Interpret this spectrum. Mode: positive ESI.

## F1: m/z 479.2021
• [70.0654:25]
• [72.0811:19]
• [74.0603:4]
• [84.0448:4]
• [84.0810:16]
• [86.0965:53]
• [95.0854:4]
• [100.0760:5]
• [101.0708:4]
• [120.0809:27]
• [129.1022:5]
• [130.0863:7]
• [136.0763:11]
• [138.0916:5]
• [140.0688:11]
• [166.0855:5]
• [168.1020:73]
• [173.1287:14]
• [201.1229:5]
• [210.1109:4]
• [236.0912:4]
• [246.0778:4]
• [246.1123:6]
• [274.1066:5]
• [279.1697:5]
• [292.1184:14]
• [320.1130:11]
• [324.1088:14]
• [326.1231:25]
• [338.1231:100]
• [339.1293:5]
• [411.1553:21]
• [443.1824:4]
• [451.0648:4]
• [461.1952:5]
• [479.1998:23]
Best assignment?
Ranked ion formulas (unconfirmed): C23H31N2O9+ 0.77. The first would be C23H30N2O9 as [M+H]+. If C23H31N2O9+: fragments: 411.1553 C22H23N2O6+, 338.1231 C16H20NO7+, 326.1231 C15H20NO7+, 324.1088 C15H18NO7+, 320.1130 C16H18NO6+, 292.1184 C15H18NO5+, 279.1697 C15H23N2O3+, 274.1066 C15H16NO4+, 246.1123 C14H16NO3+, 236.0912 C12H14NO4+, 201.1229 C9H17N2O3+, 173.1287 C8H17N2O2+, 168.1020 C9H14NO2+, 166.0855 C9H12NO2+, 138.0916 C8H12NO+, 136.0763 C8H10NO+, 130.0863 C6H12NO2+, 129.1022 C6H13N2O+, 120.0809 C8H10N+, 100.0760 C5H10NO+, 86.0965 C5H12N+, 84.0810 C5H10N+, 84.0448 C4H6NO+, 72.0811 C4H10N+, 70.0654 C4H8N+. RT 192 s.
